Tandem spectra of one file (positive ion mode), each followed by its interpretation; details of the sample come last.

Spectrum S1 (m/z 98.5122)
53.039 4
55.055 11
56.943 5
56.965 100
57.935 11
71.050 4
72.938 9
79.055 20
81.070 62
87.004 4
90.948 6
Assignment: No formula scored well. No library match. RT = 577 s

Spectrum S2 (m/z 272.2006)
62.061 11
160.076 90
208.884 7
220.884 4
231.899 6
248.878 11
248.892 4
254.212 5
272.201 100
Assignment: Best ion formula, uncertain: C18H26NO+. RT = 578 s.
Peaks: 62.061 = C2H8NO+; 160.076 = C10H10NO+; 272.201 = precursor

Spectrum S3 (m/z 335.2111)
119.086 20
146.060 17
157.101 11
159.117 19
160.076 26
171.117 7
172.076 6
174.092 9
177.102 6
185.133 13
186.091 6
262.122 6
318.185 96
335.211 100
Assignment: Likely formula C22H26N2O ([M+H]+, ion C22H27N2O+). RT = 578 s.
Peaks: 119.086 = C9H11+; 146.060 = C9H8NO+; 157.101 = C12H13+; 159.117 = C12H15+; 160.076 = C10H10NO+; 171.117 = C13H15+; 172.076 = C11H10NO+; 174.092 = C11H12NO+; 177.102 = C10H13N2O+; 185.133 = C14H17+; 186.091 = C12H12NO+; 318.185 = C22H24NO+; 335.211 = precursor

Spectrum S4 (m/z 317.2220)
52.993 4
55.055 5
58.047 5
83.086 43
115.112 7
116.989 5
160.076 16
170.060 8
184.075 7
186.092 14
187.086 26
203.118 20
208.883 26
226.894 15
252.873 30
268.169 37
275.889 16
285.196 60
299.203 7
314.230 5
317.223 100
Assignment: Neutral losses: CH4O to 285.196. By mass alone: 115.112 C7H15O+, 83.086 C6H11+, 55.055 C4H7+. Ranked ion formulas (unconfirmed): C19H29N2O2+ (58% of fragment height). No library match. RT = 579 s

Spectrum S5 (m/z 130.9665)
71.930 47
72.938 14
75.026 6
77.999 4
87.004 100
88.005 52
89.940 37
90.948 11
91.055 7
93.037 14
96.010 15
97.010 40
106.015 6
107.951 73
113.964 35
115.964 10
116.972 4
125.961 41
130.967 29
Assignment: Likely iron adduct ion: FeC2H5NO2+. RT = 581 s

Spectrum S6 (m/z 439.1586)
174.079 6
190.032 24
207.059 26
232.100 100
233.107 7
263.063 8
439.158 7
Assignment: Ranked ion formulas (unconfirmed): C26H23N4OS+ (94% of fragment height); C20H24N4NaO6+ (94% of fragment height). Top candidate: [M+H]+ of C26H22N4OS. If C26H23N4OS+: main product ions: 263.063 C16H11N2S+, 233.107 C16H13N2+, 207.059 C10H11N2OS+, 190.032 C10H8NOS+. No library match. RT = 581 s

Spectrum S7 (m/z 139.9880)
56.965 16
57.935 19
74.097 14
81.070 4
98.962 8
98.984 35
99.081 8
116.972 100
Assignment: Likely inorganic or metal-containing ion. RT = 584 s

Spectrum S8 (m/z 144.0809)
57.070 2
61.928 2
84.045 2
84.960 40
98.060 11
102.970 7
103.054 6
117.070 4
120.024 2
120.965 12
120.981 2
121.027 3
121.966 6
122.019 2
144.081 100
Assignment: Best ion formula, uncertain: C10H10N+. RT = 584 s

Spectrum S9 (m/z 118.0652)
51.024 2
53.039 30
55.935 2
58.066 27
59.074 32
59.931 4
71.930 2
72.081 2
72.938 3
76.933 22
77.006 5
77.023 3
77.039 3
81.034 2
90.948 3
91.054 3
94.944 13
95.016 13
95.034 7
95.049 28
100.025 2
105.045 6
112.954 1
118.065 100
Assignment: The ion is C8H8N+. RT = 585 s

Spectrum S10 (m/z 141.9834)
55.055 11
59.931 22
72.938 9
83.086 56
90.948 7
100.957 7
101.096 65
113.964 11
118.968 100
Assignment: Likely inorganic or metal-containing ion. RT = 586 s

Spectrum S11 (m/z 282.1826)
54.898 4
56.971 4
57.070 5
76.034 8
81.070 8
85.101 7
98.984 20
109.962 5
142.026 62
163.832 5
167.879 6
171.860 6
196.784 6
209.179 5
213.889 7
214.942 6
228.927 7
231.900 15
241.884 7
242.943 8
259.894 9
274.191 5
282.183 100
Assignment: By mass alone: 85.101 C6H13+, 81.070 C6H9+, 57.070 C4H9+. No formula scored well. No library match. RT = 588 s

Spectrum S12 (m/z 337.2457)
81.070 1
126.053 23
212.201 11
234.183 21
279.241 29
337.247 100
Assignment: Likely 2-[3-(decanoylamino)propyl-dimethylazaniumyl]acetate, CCCCCCCCCC(=O)NCCC[N+](C)(C)CC(=O)[O-] (C17H34N2O3, [M+Na]+). RT = 588 s.
Peaks: 81.070 = C6H9+; 126.053 = C4H9NNaO2+; 212.201 = C13H26NO+ from *CCCNC(=O)CCCCCCCCC; 234.183 = C13H25NNaO+; 279.241 = C15H32N2NaO+ from *[N+](C)(C)CCCNC(=O)CCCCCCCCC; 337.247 = precursor
Chance of each structure for C17H34N2O3 [M+Na]+: 2-[3-(decanoylamino)propyl-dimethylazaniumyl]acetate, CCCCCCCCCC(=O)NCCC[N+](C)(C)CC(=O)[O-], p=0.72; not listed, p=0.28

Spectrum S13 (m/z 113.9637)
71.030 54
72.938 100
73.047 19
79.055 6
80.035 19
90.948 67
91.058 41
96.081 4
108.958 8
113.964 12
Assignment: Likely iron adduct ion: FeC2H4NO+. RT = 591 s

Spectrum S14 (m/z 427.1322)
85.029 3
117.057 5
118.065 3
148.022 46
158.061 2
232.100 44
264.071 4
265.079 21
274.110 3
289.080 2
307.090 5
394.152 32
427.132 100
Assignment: Neutral losses: C6H10O5 to 265.079. Ranked ion formulas (unconfirmed): C22H23N2O5S+ (100% of fragment height). Top candidate: [M+H]+ of C22H22N2O5S. If C22H23N2O5S+: main product ions: 307.090 C18H15N2OS+, 289.080 C18H13N2S+, 265.079 C16H13N2S+, 158.061 C10H8NO+, 148.022 C8H6NS+, 118.065 C8H8N+, 85.029 C4H5O2+. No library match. RT = 594 s

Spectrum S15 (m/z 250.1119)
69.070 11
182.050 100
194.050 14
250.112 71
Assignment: Likely N-(3-methylbut-2-enyl)-2-methylsulfanyl-7H-purin-6-amine, CSc1nc(NCC=C(C)C)c2[nH]cnc2n1 (C11H15N5S, [M+H]+). Class: Imidazopyrimidines. RT = 597 s.
Peaks: 69.070 = C5H9+ from *CC=C(C)C; 182.050 = C6H8N5S+ from *Nc1nc(SC)nc2nc[nH]c12; 194.050 = C7H8N5S+ from *CNc1nc(SC)nc2nc[nH]c12; 250.112 = precursor
Chance of each structure for C11H15N5S [M+H]+: N-(3-methylbut-2-enyl)-2-methylsulfanyl-7H-purin-6-amine, CSc1nc(NCC=C(C)C)c2[nH]cnc2n1, p=0.74; not listed, p=0.26

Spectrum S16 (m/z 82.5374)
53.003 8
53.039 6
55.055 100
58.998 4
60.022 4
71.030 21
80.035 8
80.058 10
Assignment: No formula scored well. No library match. RT = 597 s

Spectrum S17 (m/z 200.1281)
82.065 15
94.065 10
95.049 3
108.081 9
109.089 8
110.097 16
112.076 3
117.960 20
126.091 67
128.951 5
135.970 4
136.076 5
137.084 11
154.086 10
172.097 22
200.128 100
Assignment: Likely formula C10H17NO3 ([M+H]+, ion C10H18NO3+). RT = 600 s.
Peaks: 82.065 = C5H8N+; 94.065 = C6H8N+; 95.049 = C6H7O+; 108.081 = C7H10N+; 110.097 = C7H12N+; 112.076 = C6H10NO+; 126.091 = C7H12NO+; 136.076 = C8H10NO+; 137.084 = C8H11NO+•; 154.086 = C8H12NO2+; 172.097 = C8H14NO3+; 200.128 = precursor

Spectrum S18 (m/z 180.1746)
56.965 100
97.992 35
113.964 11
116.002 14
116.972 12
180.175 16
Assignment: The ion is C12H22N+. May be an in-source fragment. Some main peaks are unassigned, so the spectrum may be mixed. RT = 601 s

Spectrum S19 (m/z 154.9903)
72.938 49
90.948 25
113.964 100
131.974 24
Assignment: Likely inorganic or metal-containing ion. RT = 603 s

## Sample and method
Organism or sample type: Caenorhabditis elegans
Instrument: Q Exactive HF
Sample metadata: material: worm body (endo-metabolome); genotype: wild type; method: positive mode, MS2 top10; strain: N2 (wild type)
Title: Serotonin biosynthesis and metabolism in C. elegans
